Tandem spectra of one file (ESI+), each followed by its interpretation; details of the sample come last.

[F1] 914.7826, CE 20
599.503 100 C39H67O4+
879.742 97 C57H99O6+ loss of H2O + NH3
880.746 62 C57H100O6+•
600.508 46
881.753 18
601.513 15
337.269 11
597.476 5
261.209 5
261.223 5 C18H29O+
ID: Ion formula probably C57H104NO7+. Retention 406 s.

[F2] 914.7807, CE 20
599.503 100 C39H67O4+
879.743 76 C57H99O6+ loss of H2O + NH3
880.748 53 C57H100O6+•
600.509 45
881.746 16
601.508 14
337.271 8
597.489 6 C39H65O4+
263.238 6 C18H31O+
261.222 4 C18H29O+
ID: Ion formula probably C57H104NO7+. Retention 407 s.

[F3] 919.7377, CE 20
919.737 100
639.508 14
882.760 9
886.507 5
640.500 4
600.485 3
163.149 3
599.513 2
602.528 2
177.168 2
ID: Ion formula probably C57H100NaO7+. This ion alone may not settle the call. Retention 408 s.

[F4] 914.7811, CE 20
599.504 100 C39H67O4+
879.743 91 C57H99O6+ loss of H2O + NH3
880.747 69 C57H100O6+•
600.507 45
881.750 16
601.513 15
337.274 9 C21H37O3+
597.487 8 C39H65O4+
617.510 6
261.221 6 C18H29O+
ID: Ion formula probably C57H104NO7+. Retention 408 s.

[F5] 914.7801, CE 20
879.741 100 C57H99O6+ loss of H2O + NH3
599.502 99 C39H67O4+
880.745 77
600.505 52
601.515 26
881.758 20
597.486 9 C39H65O4+
337.273 9 C21H37O3+
263.215 7
881.718 7
ID: Ion formula probably C57H104NO7+. Retention 410 s.

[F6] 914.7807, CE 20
879.746 100 C57H99O6+ loss of H2O + NH3
599.504 86 C39H67O4+
880.745 73
600.504 39
337.277 14 C24H35N+•
600.528 13
881.733 13
881.770 11
597.488 9 C39H65O4+
601.528 8
ID: Ion formula probably C57H104NO7+. Retention 410 s.

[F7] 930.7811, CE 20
613.490 100
615.487 53
601.516 46 C39H69O4+
880.724 43
597.478 37 C38H63NO4+•
603.517 33 C35H71O7+
616.493 31 C38H66NO5+
100.106 27
601.541 26 C36H73O6+
879.724 24
ID: Ion formula probably C57H104NO8+. This scan alone may not settle the call. Retention 411 s.

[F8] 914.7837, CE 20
879.741 100 C57H99O6+ loss of H2O + NH3
880.747 86 C57H100O6+•
599.502 65 C39H67O4+
881.754 25
600.486 16 C34H66NO7+
600.518 15 C35H70NO6+
597.492 15 C39H65O4+
601.507 8
601.534 6
111.116 6
ID: Ion formula probably C57H104NO7+. Retention 411 s.

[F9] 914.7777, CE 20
879.741 100 C57H99O6+ loss of H2O + NH3
880.757 73 C57H100O6+•
599.497 67
600.505 33
881.760 18
601.509 13
337.278 12 C24H35N+•
597.495 9
261.226 8
602.525 7
ID: Ion formula probably C57H104NO7+. Retention 412 s.

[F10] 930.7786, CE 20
601.483 100 C38H65O5+
603.503 86
149.131 43
598.484 39 C38H64NO4+
881.763 34
615.545 34
602.528 31 C39H70O4+•
613.513 31
121.113 29
601.537 28 C36H73O6+
ID: Ion formula probably C57H104NO8+. This scan alone may not settle the call. Retention 414 s.

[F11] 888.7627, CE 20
853.726 100 C55H97O6+ loss of H2O + NH3
854.731 72 C55H98O6+•
575.501 45 C37H67O4+
855.736 35
573.485 32 C37H65O4+
601.516 27 C39H69O4+
261.219 23
597.478 22
597.508 20 C36H69O6+
590.466 19
ID: Ion formula probably C55H102NO7+. Retention 414 s.

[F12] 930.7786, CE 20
601.525 100
602.525 78 C39H70O4+•
880.735 62 C56H98NO6+ loss of CH6O2
879.744 59
379.345 56
615.507 53
277.216 47 C18H29O2+
603.506 45
277.230 40
361.280 39
ID: Ion formula probably C57H104NO8+. This scan alone may not settle the call. Retention 414 s.

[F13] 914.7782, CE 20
879.740 100 C57H99O6+ loss of H2O + NH3
880.752 68 C57H100O6+•
599.502 48 C39H67O4+
601.520 36 C39H69O4+
597.488 33 C39H65O4+
881.760 31
600.506 20
261.222 16 C18H29O+
163.141 14
880.699 11
ID: Ion formula probably C57H104NO7+. Retention 415 s.

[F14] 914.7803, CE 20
879.741 100 C57H99O6+ loss of H2O + NH3
880.750 75 C57H100O6+•
601.496 62
599.507 60 C39H67O4+
616.502 53 C39H68O5+•
600.505 51
602.525 42 C39H70O4+•
615.501 41 C39H67O5+
597.492 37 C39H65O4+
601.532 29
ID: Ion formula probably C57H104NO7+. Retention 420 s.

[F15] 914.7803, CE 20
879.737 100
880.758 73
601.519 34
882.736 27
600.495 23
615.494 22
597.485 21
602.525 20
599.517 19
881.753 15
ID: Composition C57H104NO7+; not identified further. This scan alone may not settle the call. Retention 420 s.

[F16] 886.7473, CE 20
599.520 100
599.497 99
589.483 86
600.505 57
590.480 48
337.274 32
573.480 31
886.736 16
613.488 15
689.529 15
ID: Ion formula probably C55H100NO7+. Retention 421 s.

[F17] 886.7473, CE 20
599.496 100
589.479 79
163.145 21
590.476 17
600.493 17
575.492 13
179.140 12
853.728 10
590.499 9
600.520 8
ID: Composition C55H100NO7+; not identified further. This scan alone may not settle the call. Retention 422 s.

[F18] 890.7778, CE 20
575.503 100 C37H67O4+
599.499 76
855.747 76 C55H99O6+ loss of H2O + NH3
600.509 45 C39H68O4+•
856.726 25
856.761 20
576.521 18 C33H70NO6+
576.499 17 C36H66NO4+
577.516 16 C37H69O4+
601.517 14 C39H69O4+
ID: Ion formula probably C55H104NO7+. Retention 422 s.

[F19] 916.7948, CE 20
601.516 100 C39H69O4+
881.754 73 C57H101O6+ loss of H2O + NH3
599.501 68 C39H67O4+
882.761 52 C57H102O6+•
602.525 40 C39H70O4+•
600.505 28
883.769 16
603.529 11
339.290 7 C21H39O3+
263.237 6 C18H31O+
ID: Ion formula probably C57H106NO7+. Retention 424 s.

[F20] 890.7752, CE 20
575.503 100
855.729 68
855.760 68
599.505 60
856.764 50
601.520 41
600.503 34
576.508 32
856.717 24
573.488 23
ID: Composition C55H104NO7+; not identified further. This scan alone may not settle the call. Retention 426 s.

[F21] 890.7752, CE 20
575.506 100 C37H67O4+
855.720 81
599.497 78
601.512 62
855.773 53 C55H101NO5+•
573.495 52
856.729 52
857.757 45
602.529 39 C39H70O4+•
856.766 36
ID: Composition C55H104NO7+; not identified further. Class: Glycerolipids. This scan alone may not settle the call. Retention 426 s.

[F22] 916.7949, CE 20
601.520 100 C39H69O4+
881.757 80 C57H101O6+ loss of H2O + NH3
599.505 58 C39H67O4+
882.764 53 C57H102O6+•
602.519 38
600.505 29
883.768 18
603.532 12 C39H71O4+
339.291 9 C21H39O3+
123.117 5 C9H15+
ID: Ion formula probably C57H106NO7+. Retention 427 s.

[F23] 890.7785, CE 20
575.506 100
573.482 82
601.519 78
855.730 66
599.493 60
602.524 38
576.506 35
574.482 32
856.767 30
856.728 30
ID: Ion formula probably C55H104NO7+. This scan alone may not settle the call. Retention 427 s.

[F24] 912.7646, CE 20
615.511 100
615.483 71 C38H65NO5+•
599.505 71 C39H67O4+
616.500 59
597.475 32
613.483 26 C39H65O5+
600.486 20 C34H66NO7+
601.527 18
617.511 16 C39H69O5+
119.077 16
ID: Composition C57H102NO7+; not identified further. Class: Glycerolipids. This scan alone may not settle the call. Retention 428 s.

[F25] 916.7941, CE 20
601.518 100 C39H69O4+
881.759 100 C57H101O6+ loss of H2O + NH3
599.504 94 C39H67O4+
602.520 52
882.783 48
600.505 43
882.749 35
603.533 26 C39H71O4+
883.767 15 C56H101NO6+•
337.261 11
ID: Ion formula probably C57H106NO7+. Retention 428 s.

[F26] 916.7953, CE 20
881.753 100
599.503 59 C39H67O4+
882.765 47 C57H102O6+•
601.506 39 C35H69O7+
601.530 33
602.518 32 C38H68NO4+
603.527 27
600.515 13 C39H68O4+•
883.775 12
600.492 11
ID: Composition C57H106NO7+; not identified further. Class: Glycerolipids. Retention 429 s.

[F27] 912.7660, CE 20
615.496 100 C39H67O5+
599.496 62
616.502 42 C39H68O5+•
601.514 24
597.488 16 C39H65O4+
613.477 16
600.519 15 C35H70NO6+
600.493 13
121.094 12
261.232 12
ID: Ion formula probably C57H102NO7+. Retention 430 s.

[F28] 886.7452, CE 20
599.503 100 C39H67O4+
600.511 50 C39H68O4+•
589.491 50
575.502 29 C37H67O4+
591.509 23
225.223 22
590.482 19
253.227 16
601.502 14 C35H69O7+
615.494 14 C39H67O5+
ID: Composition C55H100NO7+; not identified further. Class: Glycerolipids. This scan alone may not settle the call. Retention 430 s.

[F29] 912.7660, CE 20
615.497 100 C39H67O5+
616.505 51 C39H68O5+•
599.513 42
616.480 26
617.513 23 C39H69O5+
601.522 23 C39H69O4+
599.485 22 C35H67O7+
600.486 13 C34H66NO7+
912.764 11 C57H102NO7+ precursor
600.508 11 C39H68O4+•
ID: Ion formula probably C57H102NO7+. This scan alone may not settle the call. Retention 430 s.

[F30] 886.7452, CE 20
599.507 100 C39H67O4+
589.483 54 C37H65O5+
600.501 48 C38H66NO4+
591.497 32 C37H67O5+
575.506 30 C37H67O4+
615.491 22
886.737 19
613.481 15 C39H65O5+
590.501 14 C33H68NO7+
225.218 13
ID: Composition C55H100NO7+; not identified further. Class: Glycerolipids. This scan alone may not settle the call. Retention 431 s.

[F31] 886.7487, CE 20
599.502 100 C39H67O4+
589.482 50 C37H65O5+
600.504 49
615.500 45 C39H67O5+
575.506 37 C37H67O4+
590.490 29 C37H66O5+•
591.514 23
591.484 19 C36H65NO5+•
589.442 17
253.214 15
ID: Ion formula probably C55H100NO7+. Retention 432 s.

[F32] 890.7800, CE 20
855.737 100
573.486 92 C37H65O4+
603.534 85 C39H71O4+
856.746 53 C55H100O6+•
577.521 50 C37H69O4+
575.510 37
601.523 37 C39H69O4+
576.516 37 C33H70NO6+
261.222 36 C18H29O+
574.495 31 C37H66O4+•
ID: Ion formula probably C55H104NO7+. Retention 433 s.

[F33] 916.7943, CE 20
881.754 100 C57H101O6+ loss of H2O + NH3
603.531 68
882.755 66 C56H100NO6+ loss of CH6O
599.488 60 C35H67O7+
602.521 54
601.521 50 C39H69O4+
599.516 45
261.222 44 C18H29O+
617.497 38 C38H67NO5+•
600.506 37
ID: Composition C57H106NO7+; not identified further. This scan alone may not settle the call. Retention 434 s.

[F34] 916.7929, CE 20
881.766 100
882.762 82 C57H102O6+•
601.512 74
602.524 66 C39H70O4+•
603.537 63 C39H71O4+
599.511 63
600.505 53
604.539 46 C39H72O4+•
261.220 44 C18H29O+
617.506 44
ID: Composition C57H106NO7+; not identified further. Class: Glycerolipids. This scan alone may not settle the call. Retention 435 s.

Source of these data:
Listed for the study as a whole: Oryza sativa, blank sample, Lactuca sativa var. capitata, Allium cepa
Mass spectrometer: Waters Xevo G2 Q-Tof
Sample: tissue: seed; organism: Zea mays subsp. Mays
Study: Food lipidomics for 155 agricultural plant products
